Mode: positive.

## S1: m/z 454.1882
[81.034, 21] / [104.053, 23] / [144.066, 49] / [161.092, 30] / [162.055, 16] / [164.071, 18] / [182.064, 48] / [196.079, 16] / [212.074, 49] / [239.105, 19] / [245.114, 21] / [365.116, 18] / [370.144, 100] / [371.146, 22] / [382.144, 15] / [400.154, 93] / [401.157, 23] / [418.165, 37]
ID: Low-mass fragments fit 161.092 C6H13N2O3+, 144.066 C6H10NO3+, 81.034 C5H5O+. No formula scored well. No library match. It comes off at 0.6 min.

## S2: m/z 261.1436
[83.061, 5] C4H7N2+ loss of C7H14O5 / [84.045, 19] C4H6NO+ loss of C7H15NO4 / [86.097, 20] C5H12N+ loss of C6H9NO5 / [102.055, 14] C4H8NO2+ loss of C7H13NO3 / [104.071, 15] C4H10NO2+ loss of C7H11NO3 / [114.055, 4] / [132.102, 7] C6H14NO2+ loss of C5H7NO3 / [144.066, 46] C6H10NO3+ loss of C5H11NO2 / [145.069, 4] / [147.077, 22] C5H11N2O3+ loss of C6H10O2 / [162.076, 100] C6H12NO4+ loss of C5H9NO / [163.080, 8] / [183.113, 6] C9H15N2O2+ loss of C2H6O3 / [197.129, 8] C10H17N2O2+ loss of CH2O2 + H2O / [242.150, 12] / [243.134, 8] C11H19N2O4+ loss of H2O / [261.144, 13] precursor
ID: Tentative composition C11H21N2O5+. It comes off at 0.6 min.

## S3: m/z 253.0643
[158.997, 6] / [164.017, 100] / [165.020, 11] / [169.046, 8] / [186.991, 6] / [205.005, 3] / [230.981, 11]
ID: Formula candidates: C11H13N2O3S+ (score 0.13, explains 32%). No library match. It comes off at 0.7 min.

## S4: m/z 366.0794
[84.045, 3] C4H6NO+ / [86.097, 2] C5H12N+ / [131.994, 2] C3H2NO5+ / [136.076, 1] C8H10NO+ / [144.066, 9] C6H10NO3+ / [150.092, 2] C9H12NO+ / [161.092, 8] / [185.042, 11] C6H10NaO5+ loss of C8H7NO4 / [203.053, 7] C6H12NaO6+ loss of C8H5NO3 / [203.139, 1] / [204.027, 16] C8H7NNaO4+ loss of C6H10O5 / [205.033, 2] / [206.045, 3] C10H8NO4+ loss of C4H9NaO5 / [281.149, 7] / [282.153, 2] / [311.160, 3] / [329.171, 3] / [366.080, 100] precursor
ID: C14H17NNaO9+; most likely C14H17NO9 as [M+Na]+. No structure assigned. A better scan would help confirm this. It comes off at 0.7 min.

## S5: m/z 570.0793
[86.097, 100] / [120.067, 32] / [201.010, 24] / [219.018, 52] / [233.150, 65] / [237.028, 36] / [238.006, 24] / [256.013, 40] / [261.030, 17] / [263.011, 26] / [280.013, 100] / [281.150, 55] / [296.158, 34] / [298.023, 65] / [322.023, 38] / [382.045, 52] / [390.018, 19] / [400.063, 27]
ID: Mass differences fit C6H12O6 to 390.018. Low-mass fragments fit 86.097 C5H12N+. Commonly read as 86.097 (leucine or isoleucine immonium), though other structures fit. No formula scored well. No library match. It comes off at 0.7 min.

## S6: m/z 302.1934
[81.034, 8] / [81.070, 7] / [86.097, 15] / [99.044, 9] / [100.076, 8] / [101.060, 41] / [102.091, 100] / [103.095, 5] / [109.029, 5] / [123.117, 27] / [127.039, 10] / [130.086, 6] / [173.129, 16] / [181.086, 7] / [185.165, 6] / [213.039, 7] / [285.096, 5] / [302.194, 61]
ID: Low-mass fragments fit 123.117 C9H15+, 99.044 C5H7O2+, 86.097 C5H12N+, 81.070 C6H9+, 81.034 C5H5O+. No formula scored well. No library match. It comes off at 0.7 min.

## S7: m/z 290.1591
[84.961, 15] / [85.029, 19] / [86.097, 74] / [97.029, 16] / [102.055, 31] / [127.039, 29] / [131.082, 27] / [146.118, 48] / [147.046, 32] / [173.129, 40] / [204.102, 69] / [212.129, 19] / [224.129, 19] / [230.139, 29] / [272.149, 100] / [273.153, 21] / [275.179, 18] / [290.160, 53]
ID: Mass differences fit H2O to 272.149, C2H4O2 to 230.139. Formula candidates: C13H24NO6+ (score 0.85, explains 62%). Top candidate: [M+H]+ of C13H23NO6. Under C13H24NO6+: fragments: 272.149 C13H22NO5+, 230.139 C11H20NO4+, 224.129 C12H18NO3+, 212.129 C11H18NO3+, 204.102 C12H14NO2+, 146.118 C7H16NO2+, 127.039 C6H7O3+, 102.055 C4H8NO2+, 97.029 C5H5O2+, 86.097 C5H12N+, 85.029 C4H5O2+. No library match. It comes off at 0.9 min.

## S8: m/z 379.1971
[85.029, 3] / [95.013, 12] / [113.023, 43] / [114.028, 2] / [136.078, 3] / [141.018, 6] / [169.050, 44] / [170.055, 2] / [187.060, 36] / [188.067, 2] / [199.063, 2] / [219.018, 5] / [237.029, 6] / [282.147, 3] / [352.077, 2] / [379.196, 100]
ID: Low-mass fragments fit 113.023 C5H5O3+, 95.013 C5H3O2+, 85.029 C4H5O2+. Formula candidates: C18H27N4O5+ (score 0.13, explains 74%). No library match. It comes off at 0.9 min.

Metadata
Organism: Zea mays
Mass spectrometer: Q-Exactive
Preparation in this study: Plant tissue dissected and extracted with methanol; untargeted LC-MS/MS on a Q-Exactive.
Treatment: untreated control
Extract: methanol
Material: corn plant tissue
Study: Corn-Bacillus Interaction V
Keywords: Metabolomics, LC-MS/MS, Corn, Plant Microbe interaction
